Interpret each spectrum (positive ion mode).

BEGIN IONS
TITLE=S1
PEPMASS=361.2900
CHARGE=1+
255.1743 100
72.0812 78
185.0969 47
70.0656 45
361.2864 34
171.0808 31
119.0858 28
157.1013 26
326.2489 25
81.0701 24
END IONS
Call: Fragments with one fitting formula: 157.1013 C12H13+, 119.0858 C9H11+, 81.0701 C6H9+, 72.0812 C4H10N+, 70.0656 C4H8N+. Possible markers: 70.0656 (proline immonium). Eluted at 5.2 min.

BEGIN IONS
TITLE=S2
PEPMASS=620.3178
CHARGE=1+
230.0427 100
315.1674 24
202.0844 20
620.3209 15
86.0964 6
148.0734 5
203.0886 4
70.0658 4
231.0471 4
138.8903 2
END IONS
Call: Fragments with one fitting formula: 86.0964 C5H12N+. Formula candidates: C34H47NNaO8+, score 0.10. Eluted at 5.2 min.

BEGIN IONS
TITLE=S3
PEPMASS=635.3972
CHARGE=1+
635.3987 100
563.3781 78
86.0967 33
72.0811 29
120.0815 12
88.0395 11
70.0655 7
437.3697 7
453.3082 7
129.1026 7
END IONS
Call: Fragments with one fitting formula: 129.1026 C6H13N2O+, 120.0815 C8H10N+, 88.0395 C3H6NO2+, 86.0967 C5H12N+, 72.0811 C4H10N+, 70.0655 C4H8N+. Possible markers: 120.0815 (phenylalanine immonium), 86.0967 (leucine or isoleucine immonium). Eluted at 5.2 min.

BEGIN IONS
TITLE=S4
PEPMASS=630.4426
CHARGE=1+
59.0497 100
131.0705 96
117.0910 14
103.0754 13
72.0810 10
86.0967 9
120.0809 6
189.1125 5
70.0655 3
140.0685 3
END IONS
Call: Ion formula probably C30H64NO12+. Estimated probability 0.57. Eluted at 5.2 min.
Peak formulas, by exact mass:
  59.0497 = C3H7O+
  103.0754 = C5H11O2+
  117.0910 = C6H13O2+
  131.0705 = C6H11O3+
  189.1125 = C9H17O4+
Structure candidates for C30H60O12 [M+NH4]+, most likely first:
  0.07 CC(O)COC(C)COC(C)COC(C)COC(C)COC(C)COC(C)COC(C)COC(C)COC(C)C(=O)O (in silico)
  0.04 CC(O)COC(C)COC(C)COC(C)COC(C)COC(C)COC(C)COC(C)COC(C)COCCC(=O)O
  0.89 not listed

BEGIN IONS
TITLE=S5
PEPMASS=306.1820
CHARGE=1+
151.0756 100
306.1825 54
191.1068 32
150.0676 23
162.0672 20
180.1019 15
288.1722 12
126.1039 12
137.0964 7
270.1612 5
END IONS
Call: Neutral losses: H2O to 288.1722. Fragments with one fitting formula: 137.0964 C9H13O+. Formula candidates: C16H24N3O3+, score 0.21; C14H29NO4P+, score 0.13. Eluted at 5.2 min.

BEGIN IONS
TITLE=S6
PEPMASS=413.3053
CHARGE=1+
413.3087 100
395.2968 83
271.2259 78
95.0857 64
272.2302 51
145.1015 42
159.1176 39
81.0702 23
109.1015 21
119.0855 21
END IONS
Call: Ion formula C27H41O3+; adduct and structure open. Class: Steroids and steroid derivatives. Estimated probability 0.92. Eluted at 5.2 min.
Peak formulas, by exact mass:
  81.0702 = C6H9+
  95.0857 = C7H11+
  109.1015 = C8H13+
  119.0855 = C9H11+
  145.1015 = C11H13+
  159.1176 = C12H15+
  271.2259 = C16H31O3+
  413.3087 = C27H41O3+ (precursor)

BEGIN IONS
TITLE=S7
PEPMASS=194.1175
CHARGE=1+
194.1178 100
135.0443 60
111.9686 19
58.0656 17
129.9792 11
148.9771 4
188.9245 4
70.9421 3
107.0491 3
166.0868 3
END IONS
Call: Likely formula C11H16NO2 ([M]+, ion C11H16NO2+). Estimated probability 0.73. Eluted at 5.2 min.
Peak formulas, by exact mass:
  58.0656 = C3H8N+
  107.0491 = C7H7O+ (C4H9NO lost)
  135.0443 = C8H7O2+ (C3H9N lost)
  166.0868 = C9H12NO2+ (C2H4 lost)
  194.1178 = C11H16NO2+ (precursor)
Structure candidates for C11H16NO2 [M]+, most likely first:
  0.50 (4-carboxyphenyl)methyl-trimethylazanium, C[N+](C)(C)Cc1ccc(C(=O)O)cc1
  0.50 not listed

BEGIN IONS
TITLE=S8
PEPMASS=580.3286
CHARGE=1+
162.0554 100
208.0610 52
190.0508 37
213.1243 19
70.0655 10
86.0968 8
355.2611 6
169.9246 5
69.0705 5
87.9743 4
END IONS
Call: Fragments with one fitting formula: 86.0968 C5H12N+, 70.0655 C4H8N+. Formula candidates: C29H51NNaO7S+, score 0.10. Eluted at 5.2 min.

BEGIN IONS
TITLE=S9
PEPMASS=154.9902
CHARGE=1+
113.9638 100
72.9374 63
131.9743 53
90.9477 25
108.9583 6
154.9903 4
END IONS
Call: Reads as inorganic or metal-containing ion. Estimated probability 0.80. Eluted at 5.2 min.

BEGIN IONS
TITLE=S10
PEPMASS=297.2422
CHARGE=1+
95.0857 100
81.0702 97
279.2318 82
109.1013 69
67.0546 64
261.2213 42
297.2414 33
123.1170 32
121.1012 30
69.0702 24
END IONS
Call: A weak lead: FA 18:1;O2, C18H34O4, [M+H-H2O]+. Estimated probability 0.55. Eluted at 5.2 min.
Peak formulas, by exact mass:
  67.0546 = C5H7+
  69.0702 = C5H9+
  81.0702 = C6H9+
  95.0857 = C7H11+
  109.1013 = C8H13+
  121.1012 = C9H13+
  123.1170 = C9H15+
  261.2213 = C18H29O+ (2 H2O lost)
  279.2318 = C18H31O2+ (H2O lost)
  297.2414 = C18H33O3+ (precursor)

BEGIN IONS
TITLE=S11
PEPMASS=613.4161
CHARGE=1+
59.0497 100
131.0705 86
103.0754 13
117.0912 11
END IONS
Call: Ion formula probably C30H61O12+. This ion alone may not settle the call. Estimated probability 0.80. Eluted at 5.2 min.
Peak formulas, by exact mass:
  59.0497 = C3H7O+
  103.0754 = C5H11O2+
  117.0912 = C6H13O2+
  131.0705 = C6H11O3+

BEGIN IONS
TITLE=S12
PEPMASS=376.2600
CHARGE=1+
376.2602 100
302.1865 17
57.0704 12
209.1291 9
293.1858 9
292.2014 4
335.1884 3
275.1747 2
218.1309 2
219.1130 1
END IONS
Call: [M+H]+ of C21H33N3O3, probably CC(C)(C)C(=O)Nc1cc(NC(=O)C(C)(C)C)cc(NC(=O)C(C)(C)C)c1. Estimated probability 0.75. Eluted at 5.3 min.
Peak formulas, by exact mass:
  57.0704 = C4H9+
  209.1291 = C11H17N2O2+
  218.1309 = C14H18O2+•
  219.1130 = C12H15N2O2+
  275.1747 = C16H23N2O2+
  292.2014 = C16H26N3O2+ (C5H8O lost)
  293.1858 = C16H25N2O3+ (C5H9N lost)
  302.1865 = C17H24N3O2+ (C4H10O lost)
  376.2602 = C21H34N3O3+ (precursor)
Structure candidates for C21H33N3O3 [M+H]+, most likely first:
  0.75 CC(C)(C)C(=O)Nc1cc(NC(=O)C(C)(C)C)cc(NC(=O)C(C)(C)C)c1
  0.25 not listed

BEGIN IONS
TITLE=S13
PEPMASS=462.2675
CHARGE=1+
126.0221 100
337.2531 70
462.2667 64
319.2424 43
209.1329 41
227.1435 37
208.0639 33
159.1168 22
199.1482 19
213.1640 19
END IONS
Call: Ion formula probably C26H40NO4S+. Estimated probability 0.64. Eluted at 5.3 min.
Peak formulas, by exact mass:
  126.0221 = C2H8NO3S+
  159.1168 = C12H15+
  199.1482 = C15H19+
  208.0639 = C7H14NO4S+
  209.1329 = C16H17+
  213.1640 = C16H21+
  227.1435 = C16H19O+
  319.2424 = C24H31+
  337.2531 = C24H33O+
  462.2667 = C26H40NO4S+ (precursor)

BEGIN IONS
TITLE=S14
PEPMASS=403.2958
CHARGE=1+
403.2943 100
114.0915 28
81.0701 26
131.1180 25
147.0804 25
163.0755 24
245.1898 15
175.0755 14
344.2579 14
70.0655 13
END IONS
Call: Ion formula probably C24H39N2O3+. Estimated probability 0.52. Eluted at 5.3 min.
Peak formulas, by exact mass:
  70.0655 = C4H8N+
  81.0701 = C6H9+
  114.0915 = C6H12NO+
  131.1180 = C6H15N2O+
  147.0804 = C10H11O+
  163.0755 = C10H11O2+
  175.0755 = C11H11O2+
  245.1898 = C17H25O+
  344.2579 = C22H34NO2+ (C2H5NO lost)
  403.2943 = C24H39N2O3+ (precursor)

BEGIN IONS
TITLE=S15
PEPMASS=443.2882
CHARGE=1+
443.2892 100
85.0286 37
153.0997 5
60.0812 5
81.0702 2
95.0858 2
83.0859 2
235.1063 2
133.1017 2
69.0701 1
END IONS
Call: Ion formula probably C26H39N2O4+. A better scan would help confirm this. Estimated probability 0.87. Eluted at 5.3 min.
Peak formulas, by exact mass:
  60.0812 = C3H10N+
  81.0702 = C6H9+
  83.0859 = C6H11+
  85.0286 = C4H5O2+
  95.0858 = C7H11+
  133.1017 = C10H13+
  443.2892 = C26H39N2O4+ (precursor)

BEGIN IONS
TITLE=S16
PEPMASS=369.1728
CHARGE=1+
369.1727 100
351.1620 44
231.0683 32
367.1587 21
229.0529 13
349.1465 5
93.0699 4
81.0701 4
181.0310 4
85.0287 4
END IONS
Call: Reads as iron adduct ion (FeC18H33O4+). Estimated probability 0.64. Eluted at 5.3 min.

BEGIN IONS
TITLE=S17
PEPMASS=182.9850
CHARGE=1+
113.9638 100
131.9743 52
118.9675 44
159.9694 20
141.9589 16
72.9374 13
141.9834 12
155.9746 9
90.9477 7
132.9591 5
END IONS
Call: Reads as inorganic or metal-containing ion. Estimated probability 0.80. Eluted at 5.3 min.

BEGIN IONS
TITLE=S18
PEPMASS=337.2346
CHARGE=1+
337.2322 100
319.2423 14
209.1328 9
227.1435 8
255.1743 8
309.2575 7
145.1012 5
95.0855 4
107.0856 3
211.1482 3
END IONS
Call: Fragments with one fitting formula: 107.0856 C8H11+, 95.0855 C7H11+. Eluted at 5.3 min.

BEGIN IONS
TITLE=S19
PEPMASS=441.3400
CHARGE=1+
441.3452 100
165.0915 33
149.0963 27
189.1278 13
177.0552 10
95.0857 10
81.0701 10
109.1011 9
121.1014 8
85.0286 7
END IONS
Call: Ion formula probably C25H46NO5+. The selected precursor is its M+1 isotope peak. Estimated probability 0.57. Eluted at 5.4 min.

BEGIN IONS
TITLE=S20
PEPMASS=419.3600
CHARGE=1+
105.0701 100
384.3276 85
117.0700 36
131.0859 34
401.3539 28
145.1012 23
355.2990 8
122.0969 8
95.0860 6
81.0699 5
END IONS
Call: Fragments with one fitting formula: 145.1012 C11H13+, 131.0859 C10H11+, 122.0969 C8H12N+, 117.0700 C9H9+, 105.0701 C8H9+, 95.0860 C7H11+, 81.0699 C6H9+. Eluted at 5.4 min.

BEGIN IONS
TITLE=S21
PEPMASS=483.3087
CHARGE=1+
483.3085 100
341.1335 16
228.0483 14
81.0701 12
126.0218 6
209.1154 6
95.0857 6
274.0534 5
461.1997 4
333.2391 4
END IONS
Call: Fragments with one fitting formula: 95.0857 C7H11+, 81.0701 C6H9+. Eluted at 5.4 min.

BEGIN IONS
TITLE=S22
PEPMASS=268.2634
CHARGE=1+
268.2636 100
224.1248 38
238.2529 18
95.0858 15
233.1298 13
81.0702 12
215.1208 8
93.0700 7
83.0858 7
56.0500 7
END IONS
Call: Ion formula C17H34NO+; adduct and structure open. Estimated probability 1.00. Eluted at 5.5 min.
Peak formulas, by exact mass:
  56.0500 = C3H6N+
  81.0702 = C6H9+
  83.0858 = C6H11+
  93.0700 = C7H9+
  95.0858 = C7H11+
  238.2529 = C16H32N+ (CH2O lost)
  268.2636 = C17H34NO+ (precursor)

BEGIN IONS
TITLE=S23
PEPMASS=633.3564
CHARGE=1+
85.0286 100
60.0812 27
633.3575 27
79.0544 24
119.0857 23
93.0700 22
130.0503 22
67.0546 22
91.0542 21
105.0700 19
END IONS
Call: Fragments with one fitting formula: 130.0503 C5H8NO3+, 119.0857 C9H11+, 105.0700 C8H9+, 93.0700 C7H9+, 91.0542 C7H7+, 85.0286 C4H5O2+, 79.0544 C6H7+, 67.0546 C5H7+, 60.0812 C3H10N+. Possible markers: 91.0542 (benzyl or tropylium), 85.0286 (the acylcarnitine marker). Formula candidates: C34H53N2O7S+, score 0.29. Eluted at 5.5 min.

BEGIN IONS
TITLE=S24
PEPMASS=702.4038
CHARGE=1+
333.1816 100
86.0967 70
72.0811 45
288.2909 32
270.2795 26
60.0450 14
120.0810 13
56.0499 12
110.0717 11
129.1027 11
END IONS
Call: Fragments with one fitting formula: 129.1027 C6H13N2O+, 120.0810 C8H10N+, 86.0967 C5H12N+, 72.0811 C4H10N+, 60.0450 C2H6NO+, 56.0499 C3H6N+. Possible markers: 86.0967 (leucine or isoleucine immonium). Formula candidates: C40H53FN5O5+, score 0.10. Eluted at 5.5 min.

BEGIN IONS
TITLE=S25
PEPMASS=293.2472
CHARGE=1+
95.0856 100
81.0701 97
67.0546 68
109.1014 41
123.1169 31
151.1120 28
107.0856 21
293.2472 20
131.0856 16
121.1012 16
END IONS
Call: A weak lead: FA 18:3 methyl ester, C19H32O2, [M+H]+. Estimated probability 0.59. Eluted at 5.5 min.
Peak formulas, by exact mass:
  67.0546 = C5H7+
  81.0701 = C6H9+
  95.0856 = C7H11+
  107.0856 = C8H11+
  109.1014 = C8H13+
  121.1012 = C9H13+
  123.1169 = C9H15+
  131.0856 = C10H11+
  151.1120 = C10H15O+
  293.2472 = C19H33O2+ (precursor)

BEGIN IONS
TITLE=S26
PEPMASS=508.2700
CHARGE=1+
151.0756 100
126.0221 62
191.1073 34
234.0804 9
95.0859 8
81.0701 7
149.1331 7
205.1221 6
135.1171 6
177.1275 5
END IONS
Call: Ion formula probably C27H42NO6S+. A better scan would help confirm this. Estimated probability 0.77. Eluted at 5.6 min.
Peak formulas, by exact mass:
  81.0701 = C6H9+
  95.0859 = C7H11+
  126.0221 = C2H8NO3S+
  135.1171 = C10H15+
  149.1331 = C11H17+
  151.0756 = C9H11O2+
  177.1275 = C12H17O+
  191.1073 = C12H15O2+
  205.1221 = C13H17O2+
  234.0804 = C9H16NO4S+
Structure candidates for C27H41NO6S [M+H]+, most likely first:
  0.15 CC(=CCCC1(C)CCc2cc(O)c(C)c(C)c2O1)CCC=C(C)CCC(=O)NCCS(=O)(=O)O (in silico)
  0.85 not listed

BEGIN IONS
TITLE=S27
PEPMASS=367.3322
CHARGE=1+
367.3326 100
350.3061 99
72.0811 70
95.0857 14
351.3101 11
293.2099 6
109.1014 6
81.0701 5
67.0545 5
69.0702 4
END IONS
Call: A weak lead: FA 18:2;O amide of putrescine, C22H42N2O2, [M+H]+. Estimated probability 0.70. Eluted at 5.6 min.
Peak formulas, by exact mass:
  67.0545 = C5H7+
  69.0702 = C5H9+
  72.0811 = C4H10N+
  81.0701 = C6H9+
  95.0857 = C7H11+
  109.1014 = C8H13+
  350.3061 = C22H40NO2+ (NH3 lost)
  367.3326 = C22H43N2O2+ (precursor)

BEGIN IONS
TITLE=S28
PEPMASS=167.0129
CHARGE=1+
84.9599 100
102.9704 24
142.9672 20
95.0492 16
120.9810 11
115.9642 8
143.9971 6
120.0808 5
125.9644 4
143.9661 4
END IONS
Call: Reads as inorganic or metal-containing ion. Estimated probability 0.80. Eluted at 5.6 min.

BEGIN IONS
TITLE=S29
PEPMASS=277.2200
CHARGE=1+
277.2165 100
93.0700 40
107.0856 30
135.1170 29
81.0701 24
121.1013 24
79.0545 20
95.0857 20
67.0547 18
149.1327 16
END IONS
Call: Fragments with one fitting formula: 67.0547 C5H7+. Formula candidates: C15H33O2S+, score 0.12. Eluted at 5.6 min.

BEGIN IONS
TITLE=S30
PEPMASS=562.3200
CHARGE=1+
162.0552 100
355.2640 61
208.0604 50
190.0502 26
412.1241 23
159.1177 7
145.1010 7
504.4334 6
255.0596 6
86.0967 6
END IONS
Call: Fragments with one fitting formula: 159.1177 C12H15+, 145.1010 C11H13+, 86.0967 C5H12N+. Eluted at 5.6 min.

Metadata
Sample origin: Mus musculus
Acquired on: Q Exactive
Preparation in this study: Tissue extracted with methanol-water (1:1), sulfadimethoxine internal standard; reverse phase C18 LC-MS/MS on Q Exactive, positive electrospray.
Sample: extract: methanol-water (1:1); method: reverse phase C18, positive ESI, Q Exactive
Title: ABX 3D Mouse Plates 1-16
